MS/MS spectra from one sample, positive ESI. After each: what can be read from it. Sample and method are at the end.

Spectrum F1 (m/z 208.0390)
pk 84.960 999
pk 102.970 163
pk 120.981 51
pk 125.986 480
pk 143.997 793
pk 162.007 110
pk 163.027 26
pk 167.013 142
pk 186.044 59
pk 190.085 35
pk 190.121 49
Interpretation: Probably not a sample metabolite as such: calcium adduct ion, CaC7H10N3O2+. Confidence 0.80. It comes off at 5.4 min. Collision energy 25.

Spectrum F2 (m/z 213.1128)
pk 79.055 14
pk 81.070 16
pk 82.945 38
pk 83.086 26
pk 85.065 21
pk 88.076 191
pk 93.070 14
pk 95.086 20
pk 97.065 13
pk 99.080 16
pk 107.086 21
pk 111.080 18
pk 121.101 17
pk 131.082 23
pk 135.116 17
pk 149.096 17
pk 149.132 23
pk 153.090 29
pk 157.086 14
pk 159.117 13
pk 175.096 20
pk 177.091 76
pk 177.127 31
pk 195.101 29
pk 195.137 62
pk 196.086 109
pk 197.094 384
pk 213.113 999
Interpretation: C12H13N4+; most likely C12H12N4 as [M+H]+. No structure assigned. Confidence 0.85. It comes off at 5.4 min. Collision energy 25.
Chance of each structure for C12H12N4 [M+H]+: carbazole-3,6,9-triamine, Nc1ccc2c(c1)c1cc(N)ccc1n2N 13% | carbazole-2,7,9-triamine, Nc1ccc2c3ccc(N)cc3n(N)c2c1 10% | 5,10-dihydrophenazine-2,8-diamine, Nc1ccc2c(c1)Nc1cc(N)ccc1N2 5% | biphenylene-2,3,6,7-tetramine, Nc1cc2c(cc1N)-c1cc(N)c(N)cc1-2 5% | other 67%
Peaks: 213.113 precursor | 197.094 C12H11N3+• | 196.086 C12H10N3+ (NH3 lost) | 107.086 C8H11+ | 81.070 C6H9+

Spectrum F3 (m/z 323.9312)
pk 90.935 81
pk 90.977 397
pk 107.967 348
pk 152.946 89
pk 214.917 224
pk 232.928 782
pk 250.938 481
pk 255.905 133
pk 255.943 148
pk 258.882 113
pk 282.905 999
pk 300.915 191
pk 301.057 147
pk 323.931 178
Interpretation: Likely inorganic or metal-containing ion. Confidence 0.80. It comes off at 5.5 min. Collision energy 25.

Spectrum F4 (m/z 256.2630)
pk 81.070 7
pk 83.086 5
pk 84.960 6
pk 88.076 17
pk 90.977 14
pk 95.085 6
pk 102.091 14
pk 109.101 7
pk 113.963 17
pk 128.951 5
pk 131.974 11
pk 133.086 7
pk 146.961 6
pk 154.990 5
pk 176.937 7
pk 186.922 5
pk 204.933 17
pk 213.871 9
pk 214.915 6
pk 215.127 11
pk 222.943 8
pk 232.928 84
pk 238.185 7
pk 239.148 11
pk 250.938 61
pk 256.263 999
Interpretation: Tentative composition C16H34NO+. This spectrum alone may not be enough to confirm it. It comes off at 5.4 min. Collision energy 25.

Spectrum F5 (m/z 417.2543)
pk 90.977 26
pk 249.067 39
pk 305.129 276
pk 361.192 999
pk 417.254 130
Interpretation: C25H38O3P+; most likely C25H37O3P as [M+H]+. No structure assigned. It comes off at 5.5 min. Collision energy 25.

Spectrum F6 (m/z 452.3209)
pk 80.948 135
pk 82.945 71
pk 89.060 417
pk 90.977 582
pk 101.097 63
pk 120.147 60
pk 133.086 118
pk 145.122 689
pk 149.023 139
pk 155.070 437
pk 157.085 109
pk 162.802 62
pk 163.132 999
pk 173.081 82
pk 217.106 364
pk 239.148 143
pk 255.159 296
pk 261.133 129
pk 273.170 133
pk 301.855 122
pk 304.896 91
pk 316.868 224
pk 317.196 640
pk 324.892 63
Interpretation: Likely Bis[2-(2-butoxyethoxy)ethyl] hexandioate, CCCCOCCOCCOC(=O)CCCCC(=O)OCCOCCOCCCC or a close isomer (C22H42O8, [M+NH4]+). It comes off at 5.5 min. Collision energy 25.

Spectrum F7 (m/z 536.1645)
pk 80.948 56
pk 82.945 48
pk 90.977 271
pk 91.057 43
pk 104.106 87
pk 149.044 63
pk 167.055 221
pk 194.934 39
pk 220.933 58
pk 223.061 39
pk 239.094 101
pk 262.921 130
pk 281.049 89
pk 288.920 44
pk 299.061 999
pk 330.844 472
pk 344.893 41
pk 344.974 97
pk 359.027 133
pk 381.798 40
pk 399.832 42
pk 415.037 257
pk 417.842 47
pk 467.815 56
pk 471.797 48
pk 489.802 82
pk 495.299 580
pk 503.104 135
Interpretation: Likely siloxane background ion. Confidence 0.95. It comes off at 5.4 min. Collision energy 25.

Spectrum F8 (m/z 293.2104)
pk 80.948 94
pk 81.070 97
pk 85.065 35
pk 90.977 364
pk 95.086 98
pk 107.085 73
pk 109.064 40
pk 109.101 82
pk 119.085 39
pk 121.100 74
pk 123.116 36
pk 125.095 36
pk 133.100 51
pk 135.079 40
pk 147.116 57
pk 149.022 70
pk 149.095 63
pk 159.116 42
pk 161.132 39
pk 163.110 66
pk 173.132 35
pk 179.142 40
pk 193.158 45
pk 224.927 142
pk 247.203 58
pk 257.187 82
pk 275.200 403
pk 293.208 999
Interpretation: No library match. Formula: undetermined. Mass differences fit H2O to 275.200. Low-mass fragments fit 173.132 C13H17+, 95.086 C7H11+, 85.065 C5H9O+, 81.070 C6H9+. It comes off at 5.5 min. Collision energy 25.

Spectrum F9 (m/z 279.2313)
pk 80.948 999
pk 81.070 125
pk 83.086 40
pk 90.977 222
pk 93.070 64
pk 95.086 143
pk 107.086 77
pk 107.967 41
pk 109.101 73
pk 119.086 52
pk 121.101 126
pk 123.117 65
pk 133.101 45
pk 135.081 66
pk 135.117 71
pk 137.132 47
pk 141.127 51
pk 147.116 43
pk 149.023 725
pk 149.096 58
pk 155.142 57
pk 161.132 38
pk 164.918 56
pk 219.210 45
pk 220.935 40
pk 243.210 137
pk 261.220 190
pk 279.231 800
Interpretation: Composition C18H31O2+; not identified further. The spectrum may be mixed. It comes off at 5.4 min. Collision energy 25.

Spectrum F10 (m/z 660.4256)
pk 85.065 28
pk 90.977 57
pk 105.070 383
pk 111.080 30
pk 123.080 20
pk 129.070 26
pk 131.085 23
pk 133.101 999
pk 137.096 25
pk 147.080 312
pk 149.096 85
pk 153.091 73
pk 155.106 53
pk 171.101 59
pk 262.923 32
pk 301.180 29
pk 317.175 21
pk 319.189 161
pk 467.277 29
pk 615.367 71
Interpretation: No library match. Tentative formulas, best first: C41H58NO6+, score 0.20. Low-mass fragments fit 171.101 C9H15O3+, 149.096 C10H13O+, 133.101 C10H13+, 105.070 C8H9+. It comes off at 5.5 min. Collision energy 25.

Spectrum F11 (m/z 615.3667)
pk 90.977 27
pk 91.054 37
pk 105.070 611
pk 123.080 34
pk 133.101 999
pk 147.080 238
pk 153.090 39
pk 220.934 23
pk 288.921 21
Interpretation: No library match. Formula: undetermined. Low-mass fragments fit 147.080 C10H11O+, 133.101 C10H13+, 105.070 C8H9+. It comes off at 5.4 min. Collision energy 25.

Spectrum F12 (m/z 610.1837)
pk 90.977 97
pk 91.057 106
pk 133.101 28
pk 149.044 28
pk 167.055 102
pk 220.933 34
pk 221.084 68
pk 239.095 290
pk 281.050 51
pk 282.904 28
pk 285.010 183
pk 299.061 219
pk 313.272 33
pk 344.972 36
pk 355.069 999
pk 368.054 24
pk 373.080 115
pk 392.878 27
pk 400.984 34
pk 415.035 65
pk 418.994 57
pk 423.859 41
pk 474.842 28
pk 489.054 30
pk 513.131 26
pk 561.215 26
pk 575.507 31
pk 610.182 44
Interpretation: Likely siloxane background ion. Confidence 0.95. It comes off at 5.4 min. Collision energy 25.

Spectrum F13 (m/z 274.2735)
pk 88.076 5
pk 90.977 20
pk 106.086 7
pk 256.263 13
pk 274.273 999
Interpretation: Composition C16H36NO2+; not identified further. Confidence 1.00. It comes off at 5.5 min. Collision energy 25.
Peaks: 274.273 precursor | 256.263 C16H34NO+ (H2O lost) | 106.086 C4H12NO2+ | 88.076 C4H10NO+

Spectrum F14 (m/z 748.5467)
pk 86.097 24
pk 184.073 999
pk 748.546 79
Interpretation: Tentatively the lipid PC 32:1;O (C40H78NO9P, [M+H]+). Confidence 0.80. It comes off at 5.4 min. Collision energy 25.
Peaks: 748.546 precursor | 184.073 C5H15NO4P+

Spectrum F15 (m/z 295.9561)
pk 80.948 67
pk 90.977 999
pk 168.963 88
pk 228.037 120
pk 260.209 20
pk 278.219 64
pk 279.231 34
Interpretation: Likely inorganic or metal-containing ion. Confidence 0.80. It comes off at 5.5 min. Collision energy 25.

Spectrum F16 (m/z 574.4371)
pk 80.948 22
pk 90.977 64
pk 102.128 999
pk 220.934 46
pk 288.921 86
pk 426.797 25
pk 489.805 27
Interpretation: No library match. Tentative formulas, best first: C35H61NO3P+, score 0.17. Low-mass fragments fit 102.128 C6H16N+. It comes off at 5.5 min. Collision energy 25.

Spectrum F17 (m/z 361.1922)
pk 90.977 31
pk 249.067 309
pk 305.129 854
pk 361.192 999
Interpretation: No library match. Tentative formulas, best first: C21H30O3P+, score 0.22. It comes off at 5.5 min. Collision energy 25.

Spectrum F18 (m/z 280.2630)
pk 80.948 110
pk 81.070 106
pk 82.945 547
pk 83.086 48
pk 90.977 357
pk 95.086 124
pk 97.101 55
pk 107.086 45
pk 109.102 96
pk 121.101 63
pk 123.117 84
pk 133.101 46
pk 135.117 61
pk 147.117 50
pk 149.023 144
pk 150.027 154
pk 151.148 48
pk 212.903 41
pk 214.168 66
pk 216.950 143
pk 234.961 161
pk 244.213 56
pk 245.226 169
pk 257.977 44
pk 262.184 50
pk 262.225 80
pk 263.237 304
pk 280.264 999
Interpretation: Composition C18H34NO+; not identified further. This ion alone may not settle the call. It comes off at 5.4 min. Collision energy 25.

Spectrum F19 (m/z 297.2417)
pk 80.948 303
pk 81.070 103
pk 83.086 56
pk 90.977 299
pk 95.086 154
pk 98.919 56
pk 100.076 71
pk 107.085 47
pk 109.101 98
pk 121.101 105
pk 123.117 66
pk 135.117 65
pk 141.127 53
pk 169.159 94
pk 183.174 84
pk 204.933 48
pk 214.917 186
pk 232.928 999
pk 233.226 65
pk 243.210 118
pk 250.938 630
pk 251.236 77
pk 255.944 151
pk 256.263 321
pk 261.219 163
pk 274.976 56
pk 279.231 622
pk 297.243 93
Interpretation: Composition C18H33O3+; not identified further. Much of the strong signal is not assigned to this ion. The spectrum may be mixed. It comes off at 5.4 min. Collision energy 25.

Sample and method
Organism or sample type: Homo sapiens
Instrument: ABI Sciex 6600 TripleTOF
Sample: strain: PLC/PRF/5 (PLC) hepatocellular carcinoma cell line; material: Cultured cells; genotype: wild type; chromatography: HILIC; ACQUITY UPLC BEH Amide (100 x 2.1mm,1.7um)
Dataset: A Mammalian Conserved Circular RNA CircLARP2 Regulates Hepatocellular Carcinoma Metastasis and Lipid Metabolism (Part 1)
